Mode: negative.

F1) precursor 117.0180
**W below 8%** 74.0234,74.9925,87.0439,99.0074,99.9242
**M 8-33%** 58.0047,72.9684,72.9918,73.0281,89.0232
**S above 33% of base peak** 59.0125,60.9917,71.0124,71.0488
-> Mass differences fit CO to 89.0232, CO2 to 73.0281, CH2O2 to 71.0124. Formula: undetermined. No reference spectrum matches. RT = 4.0 min Collision energy 35.

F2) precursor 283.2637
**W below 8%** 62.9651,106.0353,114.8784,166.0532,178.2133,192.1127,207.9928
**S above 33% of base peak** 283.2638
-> Tentative composition C18H35O2-. RT = 4.0 min Collision energy 35.

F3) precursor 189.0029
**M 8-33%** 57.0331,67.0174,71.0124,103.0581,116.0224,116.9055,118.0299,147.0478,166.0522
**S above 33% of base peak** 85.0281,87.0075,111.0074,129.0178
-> C6H5O7-; most likely C6H6O7 as [M-H]-. No structure assigned. RT = 4.1 min Collision energy 35.

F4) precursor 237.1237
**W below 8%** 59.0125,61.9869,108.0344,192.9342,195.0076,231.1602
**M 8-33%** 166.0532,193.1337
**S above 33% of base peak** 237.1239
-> Tentative composition C12H17N2O3-. A better scan would help confirm this. RT = 4.1 min Collision energy 35.

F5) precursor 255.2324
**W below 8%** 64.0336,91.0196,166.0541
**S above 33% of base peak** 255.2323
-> Tentative composition C16H31O2-. RT = 4.1 min Collision energy 35.

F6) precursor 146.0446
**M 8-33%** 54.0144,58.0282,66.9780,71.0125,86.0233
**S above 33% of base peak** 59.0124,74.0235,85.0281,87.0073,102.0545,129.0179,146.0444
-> Mass differences fit NH3 to 129.0179, CO2 to 102.0545, C2H4O2 to 86.0233, C2H5NO2 to 71.0125. Formula: undetermined. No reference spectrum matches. RT = 4.1 min Collision energy 35.

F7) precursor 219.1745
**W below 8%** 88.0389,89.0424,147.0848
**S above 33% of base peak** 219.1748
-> Composition C15H23O-; not identified further. A better scan would help confirm this. RT = 4.2 min Collision energy 35.

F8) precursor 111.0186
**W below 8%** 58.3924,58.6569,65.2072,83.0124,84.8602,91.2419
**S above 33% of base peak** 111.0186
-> Likely inorganic or metal-containing ion. A better scan would help confirm this. (p = 0.78). RT = 4.2 min Collision energy 35.

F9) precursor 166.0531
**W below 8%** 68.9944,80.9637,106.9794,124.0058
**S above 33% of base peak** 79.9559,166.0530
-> Likely inorganic or metal-containing ion. A better scan would help confirm this. (p = 0.78). RT = 4.2 min Collision energy 35.

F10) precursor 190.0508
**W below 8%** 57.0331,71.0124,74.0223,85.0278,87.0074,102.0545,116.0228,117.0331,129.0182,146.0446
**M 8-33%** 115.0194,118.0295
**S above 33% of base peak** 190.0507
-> C10H8NO3-; most likely C10H9NO3 as [M-H]-. No structure assigned. (p = 0.72). RT = 4.4 min Collision energy 35.
Fragment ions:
  190.0507: precursor
  118.0295: C7H4NO- loss of C3H4O2

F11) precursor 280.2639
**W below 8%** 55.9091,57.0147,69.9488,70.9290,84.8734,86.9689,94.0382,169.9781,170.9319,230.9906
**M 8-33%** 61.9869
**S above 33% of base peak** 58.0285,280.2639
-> Tentative composition C18H34NO-. RT = 4.4 min Collision energy 35.

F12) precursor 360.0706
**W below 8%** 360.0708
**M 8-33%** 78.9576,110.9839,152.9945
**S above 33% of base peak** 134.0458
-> [M-H]- of C11H16N5O7P, probably COP(=O)(O)OCC1OC(n2cnc3c(N)ncnc32)C(O)C1O. Class: Purine nucleotides. (p = 0.72). RT = 4.4 min Collision energy 35.
Fragment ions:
  360.0708: precursor
  134.0458: C4H8NO4-
Possible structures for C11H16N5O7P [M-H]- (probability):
  COP(=O)(O)OCC1OC(n2cnc3c(N)ncnc32)C(O)C1O 72%
  COP(=O)(O)OC1C(CO)OC(n2cnc3c(N)ncnc32)C1O 3%
  other 25%

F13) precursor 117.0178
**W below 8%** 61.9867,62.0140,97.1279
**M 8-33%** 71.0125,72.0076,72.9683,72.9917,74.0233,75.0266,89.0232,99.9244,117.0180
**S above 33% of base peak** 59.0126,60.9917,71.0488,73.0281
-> Mass differences fit CO2 to 73.0281. Formula: undetermined. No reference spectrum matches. The spectrum may be mixed. RT = 4.4 min Collision energy 35.

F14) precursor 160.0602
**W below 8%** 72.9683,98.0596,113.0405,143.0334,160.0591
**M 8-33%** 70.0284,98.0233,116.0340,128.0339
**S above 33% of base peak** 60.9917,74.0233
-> [M-H]- of C6H11NO4, probably N-acetyl-threonine, CC(=O)NC(C(=O)O)C(C)O. RT = 4.5 min Collision energy 35.

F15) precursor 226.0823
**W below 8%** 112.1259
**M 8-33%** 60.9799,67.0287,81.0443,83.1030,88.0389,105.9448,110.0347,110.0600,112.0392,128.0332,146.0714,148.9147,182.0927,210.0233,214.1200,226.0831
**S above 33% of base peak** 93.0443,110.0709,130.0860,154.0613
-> C9H12N3O4-; most likely C9H13N3O4 as [M-H]-. No structure assigned. RT = 4.5 min Collision energy 35.

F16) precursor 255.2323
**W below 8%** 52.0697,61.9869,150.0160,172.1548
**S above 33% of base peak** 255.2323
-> Composition C16H31O2-; not identified further. RT = 4.6 min Collision energy 35.

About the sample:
Sample origin: Mus musculus
Mass spectrometer: Thermo Q Exactive Orbitrap
Genotype: wild type dam
Treatment: 13C-glucose infusion of dam for 3 hours
Health: normal pregnancy (euglycemic)
Time: embryonic day 10
Material: fetal brain
Project: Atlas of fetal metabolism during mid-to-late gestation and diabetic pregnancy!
